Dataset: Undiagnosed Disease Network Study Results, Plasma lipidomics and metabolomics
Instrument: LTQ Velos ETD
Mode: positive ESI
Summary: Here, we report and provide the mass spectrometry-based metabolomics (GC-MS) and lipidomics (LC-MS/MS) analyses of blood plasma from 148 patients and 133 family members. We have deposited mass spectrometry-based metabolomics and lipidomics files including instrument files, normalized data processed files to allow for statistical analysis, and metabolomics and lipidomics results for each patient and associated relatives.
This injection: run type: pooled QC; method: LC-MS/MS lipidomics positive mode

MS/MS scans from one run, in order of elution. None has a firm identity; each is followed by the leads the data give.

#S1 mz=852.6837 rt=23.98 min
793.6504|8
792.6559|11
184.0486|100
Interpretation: Best ion formula, uncertain: C50H95NO7P+. A better scan would help confirm this.

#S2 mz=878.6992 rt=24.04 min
878.6879|18
819.6564|10
818.7030|14
592.5175|5
184.0759|100 [C12H10NO+]
Interpretation: C52H97NO7P+; most likely C52H96NO7P as [M+H]+. No structure assigned. Likely class: Glycerophospholipids.

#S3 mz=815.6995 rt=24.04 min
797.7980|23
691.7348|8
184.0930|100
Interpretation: Best ion formula, uncertain: C47H96N2O6P+.

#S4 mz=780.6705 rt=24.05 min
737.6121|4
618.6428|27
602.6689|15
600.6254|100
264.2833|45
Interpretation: The ion is C47H90NO7+. A better scan would help confirm this.

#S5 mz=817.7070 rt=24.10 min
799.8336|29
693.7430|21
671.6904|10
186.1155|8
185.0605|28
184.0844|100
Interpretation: Best ion formula, uncertain: C47H96N2O6P+. The selected precursor is its M+2 isotope peak.

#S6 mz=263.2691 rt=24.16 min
132.1384|100 [C7H18NO+]
Interpretation: Best ion formula, uncertain: C14H35N2O2+.

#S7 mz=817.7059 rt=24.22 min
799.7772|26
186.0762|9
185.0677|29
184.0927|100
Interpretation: Best ion formula, uncertain: C47H96N2O6P+. The selected precursor is its M+2 isotope peak.

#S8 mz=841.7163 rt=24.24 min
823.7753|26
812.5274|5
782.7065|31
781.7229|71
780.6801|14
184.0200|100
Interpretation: Best ion formula, uncertain: C49H98N2O6P+. A better scan would help confirm this.

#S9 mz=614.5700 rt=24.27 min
575.3242|5
555.9567|5
418.3195|9
392.3891|77
368.3905|14
326.1036|7
311.2921|9
283.2625|10 [C18H35O2+]
264.2683|100 [C18H34N+]
218.0850|4
217.9670|6
177.1135|7
135.1172|8 [C10H15+]
133.0863|13
109.1007|8 [C8H13+]
97.1012|7 [C7H13+]
95.0854|7 [C7H11+]
Interpretation: Best ion formula, uncertain: C37H76NO5+.

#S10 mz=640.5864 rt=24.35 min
640.5803|15 [C39H78NO5+ (precursor)]
622.6125|6
312.2982|7
311.2942|19 [C20H39O2+]
284.2661|8
283.2632|100 [C18H35O2+]
255.2319|11 [C16H31O2+]
Interpretation: Best ion formula, uncertain: C39H78NO5+.

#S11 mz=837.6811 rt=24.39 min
778.6082|43 [C44H86NNaO6P+]
654.6163|100
146.9819|11 [C2H5NaO4P+]
Interpretation: Likely the lipid SM 42:1;O2 (C47H95N2O6P, [M+Na]+).

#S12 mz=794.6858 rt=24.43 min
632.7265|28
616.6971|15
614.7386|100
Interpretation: The ion is C48H92NO7+. A better scan would help confirm this. Some main peaks are unassigned, so the spectrum may be mixed.

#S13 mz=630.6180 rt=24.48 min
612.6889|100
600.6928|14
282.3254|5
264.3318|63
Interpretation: The ion is C42H80NO2+. A better scan would help confirm this. Some main peaks are unassigned, so the spectrum may be mixed.

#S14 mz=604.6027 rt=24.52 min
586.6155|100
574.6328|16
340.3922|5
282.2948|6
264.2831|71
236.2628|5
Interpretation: The ion is C40H78NO2+. A better scan would help confirm this. Some main peaks are unassigned, so the spectrum may be mixed.

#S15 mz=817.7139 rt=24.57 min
799.7596|14
184.0373|100 [C4H11NO5P+]
Interpretation: A weak lead: SM 42:0;O2, C47H97N2O6P, [M+H]+. Another ion of the same compound would help confirm this.
